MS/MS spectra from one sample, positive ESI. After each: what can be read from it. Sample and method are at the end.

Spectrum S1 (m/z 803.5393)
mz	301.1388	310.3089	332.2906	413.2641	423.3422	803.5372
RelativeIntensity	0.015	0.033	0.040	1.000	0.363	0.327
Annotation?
Tentative composition C48H76NaO8+. Class: Steroids and steroid derivatives. (p = 0.85). Observed at 3.7 min.
Annotated peaks: 413.2641 = C24H38NaO4+; 423.3422 = C24H48NaO4+; 803.5372 = precursor

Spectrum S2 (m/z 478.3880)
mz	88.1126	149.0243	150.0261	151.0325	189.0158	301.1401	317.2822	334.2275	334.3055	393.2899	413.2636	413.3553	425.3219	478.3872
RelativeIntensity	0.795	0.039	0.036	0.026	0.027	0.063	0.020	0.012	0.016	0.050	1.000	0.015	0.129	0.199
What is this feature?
Tentative composition C29H52NO4+. A better scan would help confirm this. Some main peaks are unassigned, so the spectrum may be mixed. Observed at 3.5 min.

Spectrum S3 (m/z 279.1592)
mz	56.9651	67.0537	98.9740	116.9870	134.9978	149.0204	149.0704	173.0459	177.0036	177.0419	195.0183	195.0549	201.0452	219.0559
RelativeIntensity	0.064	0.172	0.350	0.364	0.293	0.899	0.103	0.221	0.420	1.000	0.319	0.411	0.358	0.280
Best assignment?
The ion is C16H23O4+. Some main peaks are unassigned, so the spectrum may be mixed. Observed at 3.5 min.

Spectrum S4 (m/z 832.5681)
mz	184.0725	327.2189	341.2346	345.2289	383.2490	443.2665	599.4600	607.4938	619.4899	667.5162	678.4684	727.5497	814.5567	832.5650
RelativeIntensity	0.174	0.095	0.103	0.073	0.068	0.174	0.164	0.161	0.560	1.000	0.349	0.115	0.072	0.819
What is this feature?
Tentative composition C44H83NO11P+. Another ion of the same compound would help confirm this. (p = 0.57). Observed at 3.2 min.
Annotated peaks: 184.0725 = C5H15NO4P+; 341.2346 = C22H31NO2+•; 599.4600 = C31H68O8P+; 607.4938 = C37H67O6+; 619.4899 = C38H67O6+; 678.4684 = C35H69NO9P+; 727.5497 = C38H80O10P+; 814.5567 = C44H81NO10P+ (H2O lost); 832.5650 = precursor

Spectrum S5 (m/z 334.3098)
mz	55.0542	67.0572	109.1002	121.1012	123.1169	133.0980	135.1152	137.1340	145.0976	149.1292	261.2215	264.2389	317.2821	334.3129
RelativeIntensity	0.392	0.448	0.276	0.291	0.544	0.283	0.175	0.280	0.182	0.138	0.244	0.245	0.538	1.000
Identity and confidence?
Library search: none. No formula scored well. Precursor loses NH3 to 317.2821. By mass alone: 123.1169 C9H15+, 121.1012 C9H13+, 55.0542 C4H7+. Observed at 3.3 min.

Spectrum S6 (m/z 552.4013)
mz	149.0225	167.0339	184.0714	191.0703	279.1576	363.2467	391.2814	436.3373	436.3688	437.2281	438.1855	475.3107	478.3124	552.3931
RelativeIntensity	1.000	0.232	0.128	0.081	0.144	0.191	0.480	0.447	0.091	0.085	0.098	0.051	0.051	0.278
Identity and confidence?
Tentatively the lipid LPC 20:0 (C28H58NO7P, [M+H]+). A better scan would help confirm this. (p = 0.66). Observed at 3.5 min.
Annotated peaks: 149.0225 = C8H5O3+; 167.0339 = C8H7O4+; 184.0714 = C9H12O4+•; 191.0703 = C11H11O3+; 279.1576 = C16H23O4+

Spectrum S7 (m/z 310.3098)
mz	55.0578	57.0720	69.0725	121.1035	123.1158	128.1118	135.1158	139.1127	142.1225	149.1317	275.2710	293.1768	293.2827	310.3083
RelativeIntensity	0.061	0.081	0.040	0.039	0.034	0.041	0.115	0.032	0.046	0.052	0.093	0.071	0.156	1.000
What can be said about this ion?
Tentatively the lipid FA 20:1 amide (C20H39NO, [M+H]+). (p = 0.62). Observed at 3.6 min.
Annotated peaks: 123.1158 = C9H15+; 135.1158 = C10H15+; 142.1225 = C8H16NO+; 149.1317 = C11H17+; 275.2710 = C20H35+ (H2O + NH3 lost); 293.2827 = C20H37O+ (NH3 lost); 310.3083 = precursor

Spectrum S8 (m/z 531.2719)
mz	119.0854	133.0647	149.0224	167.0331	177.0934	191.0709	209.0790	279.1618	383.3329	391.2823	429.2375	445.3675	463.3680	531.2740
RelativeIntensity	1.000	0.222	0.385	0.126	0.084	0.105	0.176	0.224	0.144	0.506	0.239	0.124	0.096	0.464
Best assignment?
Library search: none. Ranked ion formulas (unconfirmed): C28H44NaO6S+, score 0.09; C25H43N2O8S+, score 0.09. By mass alone: 119.0854 C9H11+. Observed at 3.6 min.

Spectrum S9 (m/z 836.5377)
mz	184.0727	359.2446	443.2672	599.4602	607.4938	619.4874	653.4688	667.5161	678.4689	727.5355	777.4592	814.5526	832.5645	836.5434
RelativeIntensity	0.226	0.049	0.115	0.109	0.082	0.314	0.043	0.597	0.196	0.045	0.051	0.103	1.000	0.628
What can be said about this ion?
Tentative composition C44H80NNaO10P+. Another ion of the same compound would help confirm this. (p = 0.75). Observed at 3.2 min.

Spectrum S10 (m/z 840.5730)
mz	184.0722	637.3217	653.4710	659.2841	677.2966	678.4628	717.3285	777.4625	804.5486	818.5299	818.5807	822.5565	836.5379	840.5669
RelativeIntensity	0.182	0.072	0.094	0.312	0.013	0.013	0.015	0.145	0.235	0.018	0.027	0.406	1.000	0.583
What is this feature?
Tentative composition C46H83NO10P+. Some main peaks are unassigned, so the spectrum may be mixed. Observed at 3.4 min.

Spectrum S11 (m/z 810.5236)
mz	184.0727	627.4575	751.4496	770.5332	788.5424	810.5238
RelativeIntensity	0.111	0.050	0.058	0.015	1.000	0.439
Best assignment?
The ion is C42H78NNaO10P+. Another ion of the same compound would help confirm this. Some main peaks are unassigned, so the spectrum may be mixed. Observed at 3.9 min.

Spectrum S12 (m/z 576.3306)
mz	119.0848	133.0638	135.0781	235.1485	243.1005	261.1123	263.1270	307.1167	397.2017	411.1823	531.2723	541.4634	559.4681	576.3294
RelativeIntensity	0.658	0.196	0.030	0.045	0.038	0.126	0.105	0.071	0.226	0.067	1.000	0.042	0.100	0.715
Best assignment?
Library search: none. Ranked ion formulas (unconfirmed): C35H46NO6+, score 0.45. Precursor loses C2H7N to 531.2723. By mass alone: 119.0848 C9H11+. Observed at 3.6 min.

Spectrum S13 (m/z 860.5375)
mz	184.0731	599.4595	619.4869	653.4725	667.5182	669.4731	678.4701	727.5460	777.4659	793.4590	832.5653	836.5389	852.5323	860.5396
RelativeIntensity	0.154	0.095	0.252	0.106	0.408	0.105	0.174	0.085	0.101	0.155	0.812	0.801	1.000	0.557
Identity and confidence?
Tentative composition C46H80NNaO10P+. Another ion of the same compound would help confirm this. Observed at 3.2 min.

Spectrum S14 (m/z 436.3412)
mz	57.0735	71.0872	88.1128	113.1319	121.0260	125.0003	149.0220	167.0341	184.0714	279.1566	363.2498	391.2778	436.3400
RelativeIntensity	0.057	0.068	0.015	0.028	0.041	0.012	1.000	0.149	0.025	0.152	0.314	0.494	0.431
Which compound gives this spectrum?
C26H46NO4+; most likely C26H42O4 as [M+NH4]+. No structure assigned. Class: Benzene and substituted derivatives. (p = 0.86). Observed at 3.5 min.
Candidates for C26H42O4 [M+NH4]+, with the chance of each: Dinonyl phthalate, CCCCCCCCCOC(=O)c1ccccc1C(=O)OCCCCCCCCC, p=0.11; Octyl decyl phthalate, CCCCCCCCCCOC(=O)c1ccccc1C(=O)OCCCCCCCC, p=0.05; 1-O-heptyl 2-O-undecyl benzene-1,2-dicarboxylate, CCCCCCCCCCCOC(=O)c1ccccc1C(=O)OCCCCCCC, p=0.04; bis(2-ethylheptyl) benzene-1,2-dicarboxylate, CCCCCC(CC)COC(=O)c1ccccc1C(=O)OCC(CC)CCCCC, p=0.03; other, p=0.77
Annotated peaks: 149.0220 = C8H5O3+; 167.0341 = C8H7O4+; 279.1566 = C16H23O4+; 363.2498 = C22H35O4+ (C4H11N lost); 436.3400 = precursor

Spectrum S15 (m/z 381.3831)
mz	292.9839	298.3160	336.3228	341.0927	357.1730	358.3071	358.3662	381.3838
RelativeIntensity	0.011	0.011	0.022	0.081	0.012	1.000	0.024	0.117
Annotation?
The ion is C24H49N2O+. A better scan would help confirm this. Some main peaks are unassigned, so the spectrum may be mixed. Observed at 3.9 min.

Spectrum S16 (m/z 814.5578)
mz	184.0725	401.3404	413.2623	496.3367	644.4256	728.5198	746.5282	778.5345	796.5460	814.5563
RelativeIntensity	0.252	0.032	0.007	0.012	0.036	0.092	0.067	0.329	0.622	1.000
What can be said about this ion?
Tentative composition C44H81NO10P+. (p = 0.83). Observed at 3.8 min.
Annotated peaks: 184.0725 = C5H15NO4P+; 401.3404 = C27H45O2+; 644.4256 = C34H63NO8P+; 728.5198 = C40H75NO8P+ (C4H6O2 lost); 746.5282 = C40H77NO9P+ (C4H4O lost); 778.5345 = C44H77NO8P+ (2 H2O lost); 796.5460 = C44H79NO9P+ (H2O lost); 814.5563 = precursor

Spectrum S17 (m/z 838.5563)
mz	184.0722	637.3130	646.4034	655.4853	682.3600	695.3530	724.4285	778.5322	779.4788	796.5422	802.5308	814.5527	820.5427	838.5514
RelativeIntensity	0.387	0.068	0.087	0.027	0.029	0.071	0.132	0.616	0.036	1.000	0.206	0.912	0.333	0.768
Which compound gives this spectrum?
Likely the lipid PC 38:6;O2 (C46H80NO10P, [M+H]+). (p = 0.78). Observed at 3.5 min.
Annotated peaks: 184.0722 = C5H15NO4P+; 646.4034 = C33H61NO9P+; 724.4285 = C39H65O10P+•; 778.5322 = C44H77NO8P+ (C2H4O2 lost); 796.5422 = C44H79NO9P+ (C2H2O lost); 802.5308 = C46H77NO8P+ (2 H2O lost); 820.5427 = C46H79NO9P+ (H2O lost); 838.5514 = precursor

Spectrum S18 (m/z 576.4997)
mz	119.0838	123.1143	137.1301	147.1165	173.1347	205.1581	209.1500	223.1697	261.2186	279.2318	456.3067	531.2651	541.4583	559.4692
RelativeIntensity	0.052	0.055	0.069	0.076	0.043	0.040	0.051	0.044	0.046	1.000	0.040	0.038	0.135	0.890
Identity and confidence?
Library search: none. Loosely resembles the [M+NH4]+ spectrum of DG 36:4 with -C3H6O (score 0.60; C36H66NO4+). Ranked ion formulas (unconfirmed): C36H66NO4+, score 0.50. If right, neutral C36H62O4, [M+NH4]+. Assuming C36H66NO4+: main product ions: 559.4692 C36H63O4+, 541.4583 C36H61O3+, 279.2318 C18H31O2+, 223.1697 C14H23O2+, 205.1581 C14H21O+, 147.1165 C11H15+. Observed at 3.9 min.

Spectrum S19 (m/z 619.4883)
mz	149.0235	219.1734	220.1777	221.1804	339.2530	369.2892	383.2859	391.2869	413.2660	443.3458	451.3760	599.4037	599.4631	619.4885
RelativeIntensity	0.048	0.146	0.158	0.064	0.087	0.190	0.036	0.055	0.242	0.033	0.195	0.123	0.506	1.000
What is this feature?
Tentative composition C36H68NaO6+. Another ion of the same compound would help confirm this. Observed at 3.2 min.

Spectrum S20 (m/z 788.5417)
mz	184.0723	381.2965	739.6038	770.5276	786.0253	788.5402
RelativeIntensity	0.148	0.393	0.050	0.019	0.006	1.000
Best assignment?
C42H79NO10P+; most likely C42H78NO10P as [M+H]+. No structure assigned. Class: Glycerophospholipids. (p = 0.86). Observed at 3.7 min.
Annotated peaks: 184.0723 = C5H15NO4P+; 381.2965 = C23H41O4+; 770.5276 = C42H77NO9P+ (H2O lost); 788.5402 = precursor

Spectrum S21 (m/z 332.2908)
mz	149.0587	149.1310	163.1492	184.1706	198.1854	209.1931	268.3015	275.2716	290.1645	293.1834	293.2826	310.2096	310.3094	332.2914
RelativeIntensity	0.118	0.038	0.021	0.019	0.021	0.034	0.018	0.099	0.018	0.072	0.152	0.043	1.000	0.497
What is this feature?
Tentative composition C20H39NNaO+. Some main peaks are unassigned, so the spectrum may be mixed. Observed at 3.6 min.

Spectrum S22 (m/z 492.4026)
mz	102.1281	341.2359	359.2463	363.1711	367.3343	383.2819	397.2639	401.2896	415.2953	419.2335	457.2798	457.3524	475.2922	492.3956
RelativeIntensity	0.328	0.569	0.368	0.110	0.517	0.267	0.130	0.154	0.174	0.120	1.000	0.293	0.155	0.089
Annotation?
Tentative composition C30H54NO4+. A better scan would help confirm this. Some main peaks are unassigned, so the spectrum may be mixed. Observed at 3.7 min.

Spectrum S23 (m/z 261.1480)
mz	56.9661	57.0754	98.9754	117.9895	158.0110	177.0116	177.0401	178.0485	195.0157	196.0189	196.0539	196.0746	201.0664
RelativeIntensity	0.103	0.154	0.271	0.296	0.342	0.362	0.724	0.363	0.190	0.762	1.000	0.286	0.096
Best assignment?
The ion is C16H21O3+. Another ion of the same compound would help confirm this. Some main peaks are unassigned, so the spectrum may be mixed. Observed at 3.6 min.

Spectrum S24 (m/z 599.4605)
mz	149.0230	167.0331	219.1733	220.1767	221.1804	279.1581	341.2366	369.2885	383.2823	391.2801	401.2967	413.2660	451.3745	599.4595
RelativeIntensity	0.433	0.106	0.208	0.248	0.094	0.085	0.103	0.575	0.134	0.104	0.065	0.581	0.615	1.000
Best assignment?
Tentative composition C36H64NaO5+. Another ion of the same compound would help confirm this. (p = 0.70). Observed at 3.2 min.
Annotated peaks: 149.0230 = C8H5O3+; 167.0331 = C8H7O4+; 219.1733 = C15H23O+; 391.2801 = C22H40NaO4+; 413.2660 = C24H38NaO4+; 599.4595 = precursor

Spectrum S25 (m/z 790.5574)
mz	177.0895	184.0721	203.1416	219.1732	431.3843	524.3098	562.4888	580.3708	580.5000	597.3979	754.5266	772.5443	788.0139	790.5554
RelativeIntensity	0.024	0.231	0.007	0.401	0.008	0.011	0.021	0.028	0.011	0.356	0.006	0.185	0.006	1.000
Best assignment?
Tentative composition C42H81NO10P+. A better scan would help confirm this. (p = 0.77). Observed at 3.4 min.
Annotated peaks: 177.0895 = C11H13O2+; 184.0721 = C5H15NO4P+; 219.1732 = C15H23O+; 772.5443 = C42H79NO9P+ (H2O lost); 790.5554 = precursor

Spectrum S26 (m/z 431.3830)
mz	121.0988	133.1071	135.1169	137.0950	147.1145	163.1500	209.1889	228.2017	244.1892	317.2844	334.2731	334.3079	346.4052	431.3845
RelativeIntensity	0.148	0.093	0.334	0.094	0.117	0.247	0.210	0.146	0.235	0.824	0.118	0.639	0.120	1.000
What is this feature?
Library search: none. Ranked ion formulas (unconfirmed): C24H51N2O4+, score 0.33. By mass alone: 135.1169 C10H15+. Observed at 3.3 min.

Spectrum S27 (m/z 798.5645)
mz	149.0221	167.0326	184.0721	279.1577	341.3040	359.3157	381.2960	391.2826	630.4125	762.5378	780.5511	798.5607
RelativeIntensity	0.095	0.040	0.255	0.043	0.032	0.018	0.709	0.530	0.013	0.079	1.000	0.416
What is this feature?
C44H81NO9P+; most likely C44H80NO9P as [M+H]+. No structure assigned. Class: Glycerophospholipids. (p = 0.87). Observed at 3.8 min.
Annotated peaks: 149.0221 = C8H5O3+; 184.0721 = C5H15NO4P+; 279.1577 = C16H23O4+; 391.2826 = C24H39O4+; 762.5378 = C44H77NO7P+ (2 H2O lost); 780.5511 = C44H79NO8P+ (H2O lost); 798.5607 = precursor

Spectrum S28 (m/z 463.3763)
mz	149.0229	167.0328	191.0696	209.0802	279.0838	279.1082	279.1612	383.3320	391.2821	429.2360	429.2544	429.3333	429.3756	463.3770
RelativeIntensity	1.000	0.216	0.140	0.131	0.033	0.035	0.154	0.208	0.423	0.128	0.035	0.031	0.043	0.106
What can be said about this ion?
Tentative composition C29H51O4+. (p = 0.85). Observed at 3.6 min.
Annotated peaks: 149.0229 = C8H5O3+; 167.0328 = C8H7O4+; 191.0696 = C11H11O3+; 209.0802 = C11H13O4+; 383.3320 = C27H43O+ (C2H8O3 lost); 391.2821 = C24H39O4+ (C5H12 lost); 463.3770 = precursor

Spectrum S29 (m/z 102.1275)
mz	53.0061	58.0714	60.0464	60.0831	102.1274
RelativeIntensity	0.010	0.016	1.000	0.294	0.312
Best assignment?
Tentative composition C6H16N+. Some main peaks are unassigned, so the spectrum may be mixed. Observed at 3.5 min.

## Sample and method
Sample origin: Homo sapiens
Study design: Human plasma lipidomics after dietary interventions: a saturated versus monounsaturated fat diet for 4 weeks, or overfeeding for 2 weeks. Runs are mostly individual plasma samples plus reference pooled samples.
Material: plasma
Study: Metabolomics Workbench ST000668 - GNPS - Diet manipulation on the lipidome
